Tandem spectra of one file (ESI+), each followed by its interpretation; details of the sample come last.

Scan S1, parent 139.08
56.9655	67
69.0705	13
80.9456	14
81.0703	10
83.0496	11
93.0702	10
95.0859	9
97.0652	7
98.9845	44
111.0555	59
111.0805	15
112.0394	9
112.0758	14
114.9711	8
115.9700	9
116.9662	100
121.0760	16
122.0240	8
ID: Unknown. Observed at 8.2 min.

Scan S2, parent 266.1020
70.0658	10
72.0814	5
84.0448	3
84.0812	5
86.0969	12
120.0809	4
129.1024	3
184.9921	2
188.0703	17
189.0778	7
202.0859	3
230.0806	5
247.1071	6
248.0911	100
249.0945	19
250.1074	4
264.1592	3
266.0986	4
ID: Fragments with one fitting formula: 86.0969 C5H12N+, 84.0812 C5H10N+, 72.0814 C4H10N+, 70.0658 C4H8N+. Observed at 8.2 min.

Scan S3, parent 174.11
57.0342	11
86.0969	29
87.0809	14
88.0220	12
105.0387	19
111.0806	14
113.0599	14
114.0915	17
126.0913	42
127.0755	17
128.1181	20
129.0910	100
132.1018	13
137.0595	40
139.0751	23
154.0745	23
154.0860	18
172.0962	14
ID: Fragments with one fitting formula: 128.1181 C6H14N3+. Observed at 8.2 min.

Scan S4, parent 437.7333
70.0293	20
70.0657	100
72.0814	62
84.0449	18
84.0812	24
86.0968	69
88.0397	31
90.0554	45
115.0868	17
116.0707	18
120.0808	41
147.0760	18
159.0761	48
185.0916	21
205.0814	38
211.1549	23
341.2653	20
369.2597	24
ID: Fragments with one fitting formula: 159.0761 C6H11N2O3+, 120.0808 C8H10N+, 116.0707 C5H10NO2+, 115.0868 C5H11N2O+, 90.0554 C3H8NO2+, 88.0397 C3H6NO2+, 86.0968 C5H12N+, 84.0812 C5H10N+, 84.0449 C4H6NO+, 72.0814 C4H10N+, 70.0657 C4H8N+, 70.0293 C3H4NO+. Observed at 8.2 min.

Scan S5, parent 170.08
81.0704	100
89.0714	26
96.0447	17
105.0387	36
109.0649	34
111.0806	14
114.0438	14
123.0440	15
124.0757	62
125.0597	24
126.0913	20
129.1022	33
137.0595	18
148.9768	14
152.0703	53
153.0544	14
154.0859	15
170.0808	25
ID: Fragments with one fitting formula: 111.0806 C7H11O+, 109.0649 C7H9O+, 96.0447 C5H6NO+, 89.0714 C3H9N2O+, 81.0704 C6H9+. Observed at 8.2 min.

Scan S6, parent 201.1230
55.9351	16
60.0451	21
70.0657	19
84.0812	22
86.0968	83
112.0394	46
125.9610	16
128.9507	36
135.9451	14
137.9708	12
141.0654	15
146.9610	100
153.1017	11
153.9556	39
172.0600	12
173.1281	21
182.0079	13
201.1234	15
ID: Fragments with one fitting formula: 112.0394 C5H6NO2+, 86.0968 C5H12N+, 84.0812 C5H10N+, 70.0657 C4H8N+, 60.0451 C2H6NO+. Observed at 8.2 min.

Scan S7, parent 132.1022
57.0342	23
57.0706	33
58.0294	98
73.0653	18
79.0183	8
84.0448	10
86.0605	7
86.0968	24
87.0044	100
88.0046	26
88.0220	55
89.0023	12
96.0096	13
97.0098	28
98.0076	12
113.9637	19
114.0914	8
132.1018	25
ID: Fragments with one fitting formula: 114.0914 C6H12NO+, 86.0968 C5H12N+, 86.0605 C4H8NO+, 73.0653 C4H9O+, 58.0294 C2H4NO+, 57.0706 C4H9+, 57.0342 C3H5O+. Observed at 8.3 min.

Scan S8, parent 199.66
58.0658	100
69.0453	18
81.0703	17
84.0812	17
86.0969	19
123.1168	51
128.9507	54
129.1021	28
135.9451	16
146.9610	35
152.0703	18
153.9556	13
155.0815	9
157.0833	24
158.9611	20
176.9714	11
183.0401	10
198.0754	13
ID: No confident match or formula. Observed at 8.3 min.

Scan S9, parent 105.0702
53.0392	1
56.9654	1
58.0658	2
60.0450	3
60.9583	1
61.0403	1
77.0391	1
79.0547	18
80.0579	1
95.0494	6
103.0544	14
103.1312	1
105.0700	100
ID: Fragments with one fitting formula: 103.0544 C8H7+, 79.0547 C6H7+, 53.0392 C4H5+. Observed at 8.2 min.

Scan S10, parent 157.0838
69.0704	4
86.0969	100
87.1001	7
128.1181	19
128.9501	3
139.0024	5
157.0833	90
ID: Unknown. Observed at 8.4 min.

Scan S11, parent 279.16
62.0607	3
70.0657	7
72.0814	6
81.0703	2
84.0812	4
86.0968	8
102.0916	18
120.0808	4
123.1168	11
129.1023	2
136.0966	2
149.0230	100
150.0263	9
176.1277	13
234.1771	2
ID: Fragments with one fitting formula: 123.1168 C9H15+, 102.0916 C5H12NO+, 86.0968 C5H12N+, 72.0814 C4H10N+, 70.0657 C4H8N+. Observed at 8.2 min.

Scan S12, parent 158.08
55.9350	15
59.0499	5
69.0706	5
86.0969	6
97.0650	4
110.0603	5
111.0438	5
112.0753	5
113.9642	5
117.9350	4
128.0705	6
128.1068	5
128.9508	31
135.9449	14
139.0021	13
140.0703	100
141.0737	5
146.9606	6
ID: Fragments with one fitting formula: 110.0603 C6H8NO+, 86.0969 C5H12N+, 59.0499 C3H7O+. Observed at 8.3 min.

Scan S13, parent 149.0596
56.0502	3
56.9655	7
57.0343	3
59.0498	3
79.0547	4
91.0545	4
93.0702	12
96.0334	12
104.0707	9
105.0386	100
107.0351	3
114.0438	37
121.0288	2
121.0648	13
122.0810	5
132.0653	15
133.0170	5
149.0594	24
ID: Fragments with one fitting formula: 93.0702 C7H9+. Observed at 8.2 min.

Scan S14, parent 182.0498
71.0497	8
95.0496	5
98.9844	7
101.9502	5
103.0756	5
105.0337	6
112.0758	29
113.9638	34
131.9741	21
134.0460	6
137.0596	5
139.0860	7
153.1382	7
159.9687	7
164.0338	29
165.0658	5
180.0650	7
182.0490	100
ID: Fragments with one fitting formula: 103.0756 C5H11O2+, 71.0497 C4H7O+. Observed at 8.3 min.

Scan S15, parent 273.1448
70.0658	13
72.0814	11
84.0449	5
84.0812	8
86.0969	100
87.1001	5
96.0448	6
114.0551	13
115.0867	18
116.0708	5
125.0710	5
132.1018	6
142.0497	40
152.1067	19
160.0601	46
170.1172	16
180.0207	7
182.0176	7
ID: Fragments with one fitting formula: 142.0497 C6H8NO3+, 125.0710 C6H9N2O+, 116.0708 C5H10NO2+, 115.0867 C5H11N2O+, 114.0551 C5H8NO2+, 96.0448 C5H6NO+, 86.0969 C5H12N+, 84.0812 C5H10N+, 72.0814 C4H10N+, 70.0658 C4H8N+. Observed at 8.3 min.

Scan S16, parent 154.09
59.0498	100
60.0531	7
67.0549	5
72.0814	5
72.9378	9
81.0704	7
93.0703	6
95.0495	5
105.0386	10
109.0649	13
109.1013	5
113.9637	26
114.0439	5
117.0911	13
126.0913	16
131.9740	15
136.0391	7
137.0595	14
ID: Not annotated. Observed at 8.3 min.

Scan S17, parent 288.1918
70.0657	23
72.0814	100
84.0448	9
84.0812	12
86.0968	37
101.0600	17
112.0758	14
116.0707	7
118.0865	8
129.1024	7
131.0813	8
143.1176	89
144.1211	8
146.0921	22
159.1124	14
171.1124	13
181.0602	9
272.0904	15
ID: Fragments with one fitting formula: 146.0921 C5H12N3O2+, 131.0813 C5H11N2O2+, 129.1024 C6H13N2O+, 118.0865 C5H12NO2+, 116.0707 C5H10NO2+, 112.0758 C6H10NO+, 101.0600 C5H9O2+, 86.0968 C5H12N+, 84.0812 C5H10N+, 84.0448 C4H6NO+, 72.0814 C4H10N+, 70.0657 C4H8N+. Observed at 8.3 min.

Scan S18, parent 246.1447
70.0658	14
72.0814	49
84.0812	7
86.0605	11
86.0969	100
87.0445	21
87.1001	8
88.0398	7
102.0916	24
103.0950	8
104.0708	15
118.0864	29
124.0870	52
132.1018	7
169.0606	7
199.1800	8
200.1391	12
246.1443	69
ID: Fragments with one fitting formula: 124.0870 C6H10N3+, 118.0864 C5H12NO2+, 104.0708 C4H10NO2+, 102.0916 C5H12NO+, 88.0398 C3H6NO2+, 87.0445 C4H7O2+, 86.0969 C5H12N+, 86.0605 C4H8NO+, 84.0812 C5H10N+, 72.0814 C4H10N+, 70.0658 C4H8N+. Observed at 8.2 min.

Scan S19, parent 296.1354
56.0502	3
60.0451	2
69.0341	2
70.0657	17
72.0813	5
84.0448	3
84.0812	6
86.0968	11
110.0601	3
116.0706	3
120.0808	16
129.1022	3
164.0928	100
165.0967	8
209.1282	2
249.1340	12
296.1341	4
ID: Fragments with one fitting formula: 120.0808 C8H10N+, 86.0968 C5H12N+, 84.0812 C5H10N+, 72.0813 C4H10N+, 70.0657 C4H8N+. Observed at 8.3 min.

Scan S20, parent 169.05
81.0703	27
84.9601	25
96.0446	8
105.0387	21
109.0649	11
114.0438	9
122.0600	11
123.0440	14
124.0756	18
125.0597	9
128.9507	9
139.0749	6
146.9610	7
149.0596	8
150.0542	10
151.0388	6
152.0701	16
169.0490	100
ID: Fragments with one fitting formula: 109.0649 C7H9O+, 96.0446 C5H6NO+, 81.0703 C6H9+. Observed at 8.3 min.

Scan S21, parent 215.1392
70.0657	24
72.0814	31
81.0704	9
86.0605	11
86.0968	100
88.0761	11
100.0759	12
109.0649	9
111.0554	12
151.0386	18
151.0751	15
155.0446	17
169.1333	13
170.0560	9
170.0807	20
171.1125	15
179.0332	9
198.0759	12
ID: Fragments with one fitting formula: 111.0554 C5H7N2O+, 109.0649 C7H9O+, 100.0759 C5H10NO+, 88.0761 C4H10NO+, 86.0968 C5H12N+, 86.0605 C4H8NO+, 81.0704 C6H9+, 72.0814 C4H10N+, 70.0657 C4H8N+. Observed at 8.3 min.

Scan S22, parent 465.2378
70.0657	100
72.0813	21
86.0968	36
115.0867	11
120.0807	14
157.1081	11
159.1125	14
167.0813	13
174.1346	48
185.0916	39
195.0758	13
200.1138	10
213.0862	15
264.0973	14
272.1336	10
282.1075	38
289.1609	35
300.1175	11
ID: Fragments with one fitting formula: 174.1346 C6H16N5O+, 157.1081 C6H13N4O+, 120.0807 C8H10N+, 115.0867 C5H11N2O+, 86.0968 C5H12N+, 72.0813 C4H10N+, 70.0657 C4H8N+. Observed at 8.3 min.

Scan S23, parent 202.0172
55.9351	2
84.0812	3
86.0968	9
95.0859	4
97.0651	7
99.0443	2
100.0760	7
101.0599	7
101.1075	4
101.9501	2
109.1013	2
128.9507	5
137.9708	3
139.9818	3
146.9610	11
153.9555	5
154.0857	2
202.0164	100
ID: Fragments with one fitting formula: 99.0443 C5H7O2+. Observed at 8.3 min.

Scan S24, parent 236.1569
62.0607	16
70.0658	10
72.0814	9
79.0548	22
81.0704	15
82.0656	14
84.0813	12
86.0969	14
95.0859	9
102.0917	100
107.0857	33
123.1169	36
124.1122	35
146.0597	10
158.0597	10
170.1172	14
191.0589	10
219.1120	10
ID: Not annotated. Observed at 8.2 min.

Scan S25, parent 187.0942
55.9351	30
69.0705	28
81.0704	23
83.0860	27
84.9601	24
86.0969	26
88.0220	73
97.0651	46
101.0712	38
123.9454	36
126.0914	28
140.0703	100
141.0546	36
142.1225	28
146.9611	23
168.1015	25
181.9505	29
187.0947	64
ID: No annotation. Observed at 8.4 min.

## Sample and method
Source: Nostoc punctiforme
Mass spectrometer: Q Exactive
Preparation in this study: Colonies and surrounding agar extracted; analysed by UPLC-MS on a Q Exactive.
Genotype: wild type
Medium: BG110 agar (no nitrogen)
Extract: colony and surrounding agar
Strain: ATCC 29133 (PCC 73102)
Study: Nostoc punctiforme ATCC 29133
